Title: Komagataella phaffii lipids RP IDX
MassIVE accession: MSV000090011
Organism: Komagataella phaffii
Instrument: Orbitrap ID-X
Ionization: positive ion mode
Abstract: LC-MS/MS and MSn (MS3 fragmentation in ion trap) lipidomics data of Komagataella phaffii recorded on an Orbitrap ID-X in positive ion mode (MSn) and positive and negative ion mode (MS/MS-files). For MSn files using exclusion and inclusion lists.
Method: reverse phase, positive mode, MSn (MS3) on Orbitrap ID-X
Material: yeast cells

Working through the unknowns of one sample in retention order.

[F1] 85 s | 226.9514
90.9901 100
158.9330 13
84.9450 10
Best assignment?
Reads as inorganic or metal-containing ion. This scan alone may not settle the call.

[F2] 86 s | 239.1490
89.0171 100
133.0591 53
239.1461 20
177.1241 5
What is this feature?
The ion is C10H23O6+. This scan alone may not settle the call. Some main peaks are unassigned, so the spectrum may be mixed.

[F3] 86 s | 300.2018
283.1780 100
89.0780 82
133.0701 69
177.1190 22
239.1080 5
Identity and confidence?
The ion is C12H30NO7+. This scan alone may not settle the call.

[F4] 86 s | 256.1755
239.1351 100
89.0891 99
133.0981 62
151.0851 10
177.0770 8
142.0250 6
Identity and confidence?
The ion is C10H26NO6+. This scan alone may not settle the call.

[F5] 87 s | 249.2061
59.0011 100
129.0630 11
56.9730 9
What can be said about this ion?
The ion is C13H29O4+. This scan alone may not settle the call. Some main peaks are unassigned, so the spectrum may be mixed.

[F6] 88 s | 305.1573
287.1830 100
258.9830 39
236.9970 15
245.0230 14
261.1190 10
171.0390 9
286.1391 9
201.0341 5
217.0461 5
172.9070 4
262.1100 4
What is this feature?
Best ion formula, uncertain: C12H26NaO7+. Another ion of the same compound would help confirm this. Some main peaks are unassigned, so the spectrum may be mixed.

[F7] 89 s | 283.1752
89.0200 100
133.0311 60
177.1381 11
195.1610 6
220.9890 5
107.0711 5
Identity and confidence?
The ion is C12H27O7+. This scan alone may not settle the call. Some main peaks are unassigned, so the spectrum may be mixed.

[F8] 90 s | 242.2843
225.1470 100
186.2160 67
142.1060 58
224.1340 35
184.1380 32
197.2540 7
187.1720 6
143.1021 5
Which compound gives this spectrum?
Best ion formula, uncertain: C16H36N+. Some main peaks are unassigned, so the spectrum may be mixed.

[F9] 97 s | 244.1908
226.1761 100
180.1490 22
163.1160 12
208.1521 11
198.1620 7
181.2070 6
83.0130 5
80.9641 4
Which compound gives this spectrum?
Best ion formula, uncertain: C13H26NO3+. Some main peaks are unassigned, so the spectrum may be mixed.

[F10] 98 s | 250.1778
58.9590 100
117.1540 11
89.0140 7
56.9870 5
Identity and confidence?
Best ion formula, uncertain: C13H25NNaO2+. Another ion of the same compound would help confirm this. Some main peaks are unassigned, so the spectrum may be mixed.

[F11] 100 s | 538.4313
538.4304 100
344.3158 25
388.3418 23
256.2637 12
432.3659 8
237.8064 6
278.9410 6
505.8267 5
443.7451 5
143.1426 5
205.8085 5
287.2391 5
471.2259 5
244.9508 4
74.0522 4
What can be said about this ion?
Tentatively CCCCCCCCCCCCN(CCOCCOCCOCCO)CCOCCOCCOCCO or a related isomer (C28H59NO8, [M+H]+). This scan alone may not settle the call.
Ranked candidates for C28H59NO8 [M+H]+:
- CCCCCCCCCCCCN(CCOCCOCCOCCO)CCOCCOCCOCCO, p=0.69
- not listed, p=0.31
Annotated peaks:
- 143.1426: C9H19O+
- 256.2637: C16H34NO+
- 344.3158: C20H42NO3+
- 388.3418: C22H46NO4+
- 538.4304: C28H60NO8+ precursor

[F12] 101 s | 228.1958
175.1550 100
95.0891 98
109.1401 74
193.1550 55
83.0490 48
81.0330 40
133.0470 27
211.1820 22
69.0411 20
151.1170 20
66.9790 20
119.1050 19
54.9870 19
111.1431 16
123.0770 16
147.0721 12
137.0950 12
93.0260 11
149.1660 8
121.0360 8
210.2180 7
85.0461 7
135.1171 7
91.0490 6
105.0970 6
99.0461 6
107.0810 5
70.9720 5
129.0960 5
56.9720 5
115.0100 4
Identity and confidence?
Best ion formula, uncertain: C13H26NO2+. Some main peaks are unassigned, so the spectrum may be mixed.

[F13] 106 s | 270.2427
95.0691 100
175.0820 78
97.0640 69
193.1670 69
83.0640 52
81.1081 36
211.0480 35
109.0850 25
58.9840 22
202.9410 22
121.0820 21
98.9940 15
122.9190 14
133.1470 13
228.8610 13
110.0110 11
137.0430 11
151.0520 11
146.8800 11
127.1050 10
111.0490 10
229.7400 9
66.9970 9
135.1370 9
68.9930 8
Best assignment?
Best ion formula, uncertain: C16H32NO2+. Some main peaks are unassigned, so the spectrum may be mixed.

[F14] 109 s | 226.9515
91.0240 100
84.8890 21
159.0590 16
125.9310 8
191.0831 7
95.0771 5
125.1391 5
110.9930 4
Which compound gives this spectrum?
Probably not a sample metabolite as such: salt cluster ion, C3H3O6Na4+. This scan alone may not settle the call.

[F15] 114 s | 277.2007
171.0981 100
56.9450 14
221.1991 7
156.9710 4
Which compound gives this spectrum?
The ion is C14H29O5+. This scan alone may not settle the call. Some main peaks are unassigned, so the spectrum may be mixed.
